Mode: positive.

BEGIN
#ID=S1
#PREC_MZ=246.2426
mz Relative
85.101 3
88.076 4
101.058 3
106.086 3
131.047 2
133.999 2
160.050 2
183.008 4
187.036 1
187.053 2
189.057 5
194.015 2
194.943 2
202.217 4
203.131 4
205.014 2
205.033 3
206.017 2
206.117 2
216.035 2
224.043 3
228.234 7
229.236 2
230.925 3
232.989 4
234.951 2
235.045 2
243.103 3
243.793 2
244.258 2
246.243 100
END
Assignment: Ion formula probably C14H32NO2+. Eluted at 4.2 min.

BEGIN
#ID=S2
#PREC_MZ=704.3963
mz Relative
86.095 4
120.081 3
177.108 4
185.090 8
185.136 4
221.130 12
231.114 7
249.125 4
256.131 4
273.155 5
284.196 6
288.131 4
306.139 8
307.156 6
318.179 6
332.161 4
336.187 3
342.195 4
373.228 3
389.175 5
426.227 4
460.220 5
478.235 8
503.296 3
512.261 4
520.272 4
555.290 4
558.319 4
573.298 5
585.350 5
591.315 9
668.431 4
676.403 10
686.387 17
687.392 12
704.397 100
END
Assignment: Ion C34H54N7O9+, likely [M+H]+ of C34H53N7O9; structure open. Class: Carboxylic acids and derivatives. This scan alone may not settle the call. Estimated probability 0.83. Eluted at 4.5 min.
Fragment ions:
- 86.095 C5H12N+
- 120.081 C8H10N+
- 221.130 C12H17N2O2+
- 231.114 C13H15N2O2+
- 273.155 C11H21N4O4+
- 284.196 C14H26N3O3+
- 336.187 C12H26N5O6+
- 389.175 C14H25N6O7+
- 460.220 C22H30N5O6+
- 573.298 C28H41N6O7+
- 676.403 C33H54N7O8+ (CO lost)
- 686.387 C34H52N7O8+ (H2O lost)
- 704.397 C34H54N7O9+ precursor

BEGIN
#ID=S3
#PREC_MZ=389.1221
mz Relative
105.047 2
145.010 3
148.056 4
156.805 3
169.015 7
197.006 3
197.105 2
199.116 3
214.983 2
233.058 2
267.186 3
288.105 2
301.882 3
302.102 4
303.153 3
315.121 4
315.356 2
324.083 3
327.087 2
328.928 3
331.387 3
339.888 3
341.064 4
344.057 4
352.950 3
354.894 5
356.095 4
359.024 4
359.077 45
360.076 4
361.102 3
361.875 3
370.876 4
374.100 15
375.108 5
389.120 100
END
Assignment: Ion C20H21O8+, likely [M+H]+ of C20H20O8; structure open. Class: Flavonoids. Estimated probability 0.84. Eluted at 4.4 min.
Fragment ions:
- 197.006 C8H5O6+
- 315.121 C18H19O5+ (C2H2O3 lost)
- 327.087 C18H15O6+ (C2H6O2 lost)
- 341.064 C18H13O7+ (C2H8O lost)
- 359.077 C18H15O8+ (C2H6 lost)
- 375.108 C19H19O8+ (CH2 lost)
- 389.120 C20H21O8+ precursor

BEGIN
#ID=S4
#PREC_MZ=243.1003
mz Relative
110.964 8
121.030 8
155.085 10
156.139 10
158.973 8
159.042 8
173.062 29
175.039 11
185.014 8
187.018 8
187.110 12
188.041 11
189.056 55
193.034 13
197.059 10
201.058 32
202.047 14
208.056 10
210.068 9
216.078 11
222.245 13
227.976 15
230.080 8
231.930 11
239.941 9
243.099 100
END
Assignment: Ion formula probably C15H15O3+. Eluted at 4.3 min.

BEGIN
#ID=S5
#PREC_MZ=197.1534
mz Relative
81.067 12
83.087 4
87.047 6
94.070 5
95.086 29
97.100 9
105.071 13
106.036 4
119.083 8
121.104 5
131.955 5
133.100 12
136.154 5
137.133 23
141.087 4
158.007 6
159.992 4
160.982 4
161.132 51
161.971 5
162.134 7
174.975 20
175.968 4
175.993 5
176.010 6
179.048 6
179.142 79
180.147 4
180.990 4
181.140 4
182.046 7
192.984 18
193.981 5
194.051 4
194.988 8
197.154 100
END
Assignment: Composition C12H21O2+; not identified further. This scan alone may not settle the call. Estimated probability 0.98. Eluted at 4.4 min.
Ranked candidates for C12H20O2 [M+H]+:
- 6-Dodecen-4-olide, CCCCCC=CCC1CCC(=O)O1: 22%
- 8-methyl-5-propan-2-yl-1-oxaspiro[3.5]nonan-2-one, CC1CCC(C(C)C)C2(CC(=O)O2)C1: 10%
- 2-butyl-3,6,7,8-tetrahydro-2H-oxonin-9-one, CCCCC1CC=CCCCC(=O)O1: 10%
- 3-oxabicyclo[8.2.1]tridecan-4-one, O=C1CCCCCC2CCC(CO1)C2: 6%
- other: 52%
Fragment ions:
- 95.086 C7H11+
- 105.071 C8H9+ (C4H12O2 lost)
- 133.100 C10H13+ (C2H8O2 lost)
- 137.133 C10H17+ (C2H4O2 lost)
- 161.132 C12H17+ (2 H2O lost)
- 179.142 C12H19O+ (H2O lost)
- 197.154 C12H21O2+ precursor

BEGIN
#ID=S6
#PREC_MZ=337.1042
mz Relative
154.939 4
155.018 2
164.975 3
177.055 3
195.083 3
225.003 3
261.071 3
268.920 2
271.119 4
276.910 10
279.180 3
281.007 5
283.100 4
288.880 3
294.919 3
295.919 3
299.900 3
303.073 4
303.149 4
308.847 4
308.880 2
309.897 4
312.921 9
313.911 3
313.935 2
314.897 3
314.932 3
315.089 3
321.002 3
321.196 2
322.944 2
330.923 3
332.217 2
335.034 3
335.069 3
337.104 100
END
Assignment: Ion formula probably C18H18NaO5+. Another ion of the same compound would help confirm this. Eluted at 4.6 min.

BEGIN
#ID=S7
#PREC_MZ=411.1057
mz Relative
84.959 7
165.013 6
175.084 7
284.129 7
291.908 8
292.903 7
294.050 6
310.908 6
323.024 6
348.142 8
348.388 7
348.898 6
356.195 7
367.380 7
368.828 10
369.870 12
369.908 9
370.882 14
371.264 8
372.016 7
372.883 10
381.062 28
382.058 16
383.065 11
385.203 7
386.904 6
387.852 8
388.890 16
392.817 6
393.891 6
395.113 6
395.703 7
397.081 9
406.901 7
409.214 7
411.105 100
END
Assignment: Ion formula probably C20H20NaO8+. This scan alone may not settle the call. Some main peaks are unassigned, so the spectrum may be mixed. Eluted at 4.6 min.

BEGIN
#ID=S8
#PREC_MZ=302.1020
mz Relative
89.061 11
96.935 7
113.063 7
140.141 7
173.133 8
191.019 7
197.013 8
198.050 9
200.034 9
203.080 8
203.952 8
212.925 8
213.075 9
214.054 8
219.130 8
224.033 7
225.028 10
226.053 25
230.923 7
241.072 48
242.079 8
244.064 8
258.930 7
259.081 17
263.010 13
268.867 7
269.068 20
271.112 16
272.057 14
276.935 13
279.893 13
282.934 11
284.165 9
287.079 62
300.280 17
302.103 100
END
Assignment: Composition C16H16NO5+; not identified further. Eluted at 4.4 min.

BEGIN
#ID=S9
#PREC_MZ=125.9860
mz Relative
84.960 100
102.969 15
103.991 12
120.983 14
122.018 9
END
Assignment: Reads as calcium adduct ion (CaC3H4NO2+). Estimated probability 0.89. Eluted at 4.5 min.

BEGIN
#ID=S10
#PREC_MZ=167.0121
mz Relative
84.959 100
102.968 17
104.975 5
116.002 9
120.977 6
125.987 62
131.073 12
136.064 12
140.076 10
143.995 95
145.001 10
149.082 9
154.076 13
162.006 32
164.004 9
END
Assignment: Likely inorganic or metal-containing ion. Estimated probability 0.80. Eluted at 4.4 min.

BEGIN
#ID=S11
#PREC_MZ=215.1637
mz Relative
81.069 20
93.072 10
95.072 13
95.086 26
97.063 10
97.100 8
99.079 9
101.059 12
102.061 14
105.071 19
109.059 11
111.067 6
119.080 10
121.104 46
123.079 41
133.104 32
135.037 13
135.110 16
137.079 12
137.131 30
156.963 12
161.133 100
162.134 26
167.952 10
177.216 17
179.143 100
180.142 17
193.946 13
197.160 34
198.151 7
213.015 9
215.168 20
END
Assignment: Ion C12H23O3+, likely [M+H]+ of C12H22O3; structure open. Eluted at 4.4 min.

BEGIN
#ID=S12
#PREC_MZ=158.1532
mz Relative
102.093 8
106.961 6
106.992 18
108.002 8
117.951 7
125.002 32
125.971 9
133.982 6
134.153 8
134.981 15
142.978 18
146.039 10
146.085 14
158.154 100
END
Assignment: Ion formula probably C9H20NO+. This scan alone may not settle the call. Eluted at 4.6 min.

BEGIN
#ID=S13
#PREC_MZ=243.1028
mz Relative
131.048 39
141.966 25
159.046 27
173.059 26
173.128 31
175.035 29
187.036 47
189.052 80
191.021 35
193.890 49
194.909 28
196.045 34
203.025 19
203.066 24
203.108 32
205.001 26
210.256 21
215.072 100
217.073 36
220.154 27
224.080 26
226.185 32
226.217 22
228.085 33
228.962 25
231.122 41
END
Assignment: Composition C15H15O3+; not identified further. This scan alone may not settle the call. Eluted at 4.3 min.

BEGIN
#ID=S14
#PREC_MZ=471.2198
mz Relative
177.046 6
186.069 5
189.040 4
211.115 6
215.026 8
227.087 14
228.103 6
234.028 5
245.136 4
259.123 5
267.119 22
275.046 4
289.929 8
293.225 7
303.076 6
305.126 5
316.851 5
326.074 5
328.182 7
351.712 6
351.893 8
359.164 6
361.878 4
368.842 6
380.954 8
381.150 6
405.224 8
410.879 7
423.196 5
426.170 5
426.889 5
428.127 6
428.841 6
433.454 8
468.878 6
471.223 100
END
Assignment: Ion formula probably C21H36NaO10+. This scan alone may not settle the call. Eluted at 4.3 min.

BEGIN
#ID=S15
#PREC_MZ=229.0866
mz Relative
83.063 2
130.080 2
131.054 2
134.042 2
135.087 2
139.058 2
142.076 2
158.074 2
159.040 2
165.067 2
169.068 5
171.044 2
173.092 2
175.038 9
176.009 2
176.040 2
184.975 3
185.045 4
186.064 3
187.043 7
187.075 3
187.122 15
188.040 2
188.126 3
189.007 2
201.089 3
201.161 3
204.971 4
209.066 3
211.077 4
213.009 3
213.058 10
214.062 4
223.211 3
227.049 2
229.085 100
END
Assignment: Ion formula probably C14H13O3+. Eluted at 4.4 min.

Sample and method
Organism: Citrus sinensis
Mass spectrometer: maXis 4G
Preparation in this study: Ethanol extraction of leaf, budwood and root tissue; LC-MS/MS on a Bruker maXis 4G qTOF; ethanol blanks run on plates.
Sample: extract: ethanol; strain: Hamlin scion; material: Leaf
Project: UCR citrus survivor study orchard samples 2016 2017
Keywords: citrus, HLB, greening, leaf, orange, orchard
